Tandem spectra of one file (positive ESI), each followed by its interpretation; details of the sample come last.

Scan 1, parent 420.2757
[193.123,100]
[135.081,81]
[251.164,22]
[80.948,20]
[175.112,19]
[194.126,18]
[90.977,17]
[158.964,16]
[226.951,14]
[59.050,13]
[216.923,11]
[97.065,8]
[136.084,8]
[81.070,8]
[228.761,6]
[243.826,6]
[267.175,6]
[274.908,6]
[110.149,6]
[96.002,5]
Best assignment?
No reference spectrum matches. Candidate ion formulas, none certain: C24H38NO5+ 0.21. By mass alone: 135.081 C9H11O+, 97.065 C6H9O+, 81.070 C6H9+, 59.050 C3H7O+. tR 4.9 min.

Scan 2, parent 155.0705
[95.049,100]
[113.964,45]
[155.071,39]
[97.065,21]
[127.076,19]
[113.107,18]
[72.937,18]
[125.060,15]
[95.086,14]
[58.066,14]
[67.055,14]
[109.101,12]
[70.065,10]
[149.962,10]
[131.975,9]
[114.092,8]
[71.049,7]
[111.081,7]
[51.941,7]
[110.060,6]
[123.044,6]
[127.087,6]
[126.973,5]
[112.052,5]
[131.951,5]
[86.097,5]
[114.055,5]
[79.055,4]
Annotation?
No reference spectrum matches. No confident formula. Precursor loses CO to 127.076, CH2O to 125.060, C2H4O2 to 95.049. By mass alone: 127.076 C7H11O2+, 125.060 C7H9O2+, 123.044 C7H7O2+, 111.081 C7H11O+, 110.060 C6H8NO+, 97.065 C6H9O+, 95.086 C7H11+, 95.049 C6H7O+, 71.049 C4H7O+, 67.055 C5H7+. tR 4.9 min.

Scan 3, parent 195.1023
[167.071,100] C9H11O3+ loss of C2H4
[89.060,65]
[95.049,59] C6H7O+
[135.117,51]
[149.962,28]
[172.978,27]
[149.060,27] C9H9O2+ loss of C2H6O
[113.964,21]
[131.952,20]
[135.045,18] C8H7O2+ loss of C3H8O
[126.972,15]
[138.067,15] C8H10O2+•
[123.081,15] C8H11O+ loss of C3H4O2
[125.965,14]
[83.930,13]
[195.102,12] C11H15O3+ precursor
[144.983,12]
[93.070,11] C7H9+
[133.087,11]
[136.121,11]
[58.066,10]
[73.029,9] C3H5O2+
[130.018,7]
[131.975,7]
[84.938,7]
[137.097,6] C9H13O+ loss of C2H2O2
[107.086,6] C8H11+ loss of C3H4O3
[140.952,6]
Best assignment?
Likely formula C11H14O3 ([M+H]+, ion C11H15O3+). tR 4.9 min.

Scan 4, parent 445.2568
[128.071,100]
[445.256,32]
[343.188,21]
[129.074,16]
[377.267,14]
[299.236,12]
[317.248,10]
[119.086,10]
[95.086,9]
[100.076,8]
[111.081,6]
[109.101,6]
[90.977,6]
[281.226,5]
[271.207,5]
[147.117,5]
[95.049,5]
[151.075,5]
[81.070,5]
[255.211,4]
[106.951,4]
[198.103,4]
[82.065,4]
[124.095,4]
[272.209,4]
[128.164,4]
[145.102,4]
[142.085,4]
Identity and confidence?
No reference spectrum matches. No confident formula. By mass alone: 147.117 C11H15+, 128.071 C6H10NO2+, 119.086 C9H11+, 111.081 C7H11O+, 109.101 C8H13+, 100.076 C5H10NO+, 95.086 C7H11+. tR 5.0 min.

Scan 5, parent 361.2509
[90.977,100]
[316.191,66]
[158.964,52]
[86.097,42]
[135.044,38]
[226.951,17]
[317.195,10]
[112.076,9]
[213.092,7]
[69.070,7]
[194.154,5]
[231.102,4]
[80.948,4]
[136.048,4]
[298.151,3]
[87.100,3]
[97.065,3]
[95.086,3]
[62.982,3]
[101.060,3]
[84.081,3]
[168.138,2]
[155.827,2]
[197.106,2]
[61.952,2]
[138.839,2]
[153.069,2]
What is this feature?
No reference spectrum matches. No confident formula. By mass alone: 112.076 C6H10NO+, 86.097 C5H12N+, 69.070 C5H9+. Commonly read as 86.097 (leucine or isoleucine immonium), though other structures fit. tR 5.1 min.

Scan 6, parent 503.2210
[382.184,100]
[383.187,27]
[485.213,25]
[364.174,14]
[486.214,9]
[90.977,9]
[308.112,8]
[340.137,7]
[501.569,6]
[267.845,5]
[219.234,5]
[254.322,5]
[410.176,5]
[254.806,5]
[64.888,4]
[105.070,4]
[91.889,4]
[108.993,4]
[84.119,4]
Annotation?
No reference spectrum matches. Candidate ion formulas, none certain: C26H35N2O6S+ 0.34. tR 5.2 min.

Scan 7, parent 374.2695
[123.044,100] C7H7O2+
[374.269,86] C23H36NO3+ precursor
[330.207,36] C20H28NO3+ loss of C3H8
[301.180,33] C19H25O3+ loss of C4H11N
[317.207,26]
[163.075,25] C10H11O2+
[135.044,23] C8H7O2+
[74.097,22] C4H12N+
[149.060,17] C9H9O2+
[81.070,12] C6H9+
[72.081,11] C4H10N+
[107.049,11] C7H7O+
[229.123,10] C15H17O2+
[67.055,10] C5H7+
[90.977,9]
[124.048,8]
[302.183,7]
[107.086,7] C8H11+
[81.034,7] C5H5O+
[145.065,6] C10H9O+
[121.101,5] C9H13+
[95.086,5] C7H11+
[161.060,5] C10H9O2+
[331.209,5]
[95.049,5] C6H7O+
[149.096,4] C10H13O+
[105.070,4] C8H9+
[80.948,4]
Which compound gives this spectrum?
Likely formula C23H35NO3 ([M+H]+, ion C23H36NO3+). tR 5.3 min.

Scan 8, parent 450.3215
[199.149,100] C15H19+
[225.164,66] C17H21+
[173.133,55] C13H17+
[285.185,48]
[243.175,41] C17H23O+
[267.175,30]
[249.164,23]
[201.164,23] C15H21+
[200.152,18]
[226.167,18]
[81.070,17] C6H9+
[159.117,17] C12H15+
[174.136,15]
[91.888,13]
[286.188,13]
[183.117,13] C14H15+
[171.117,12] C13H15+
[107.086,12] C8H11+
[303.195,12] C19H27O3+
[143.071,11] C7H11O3+
[239.180,10] C18H23+
[197.133,10] C15H17+
[109.101,10] C8H13+
[169.102,10] C13H13+
[145.101,10] C11H13+
[223.148,9] C17H19+
[95.086,9] C7H11+
[143.086,8] C11H11+
What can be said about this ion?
[M+NH4]+ of C26H40O5; a weak lead is CCC(C)(CC)C(=O)OC1CC(C)C=C2C=CC(C)C(CCC3CC(O)CC(=O)O3)C21 or something close to it. Likely class: Lactones. tR 5.4 min.
Structure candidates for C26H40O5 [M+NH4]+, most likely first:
  0.17 CCCC(C)(C)C(=O)OC1CC(C)C=C2C=CC(C)C(CCC3CC(O)CC(=O)O3)C21
  0.14 CCC(C)(CC)C(=O)OC1CC(C)C=C2C=CC(C)C(CCC3CC(O)CC(=O)O3)C21
  0.69 none of these
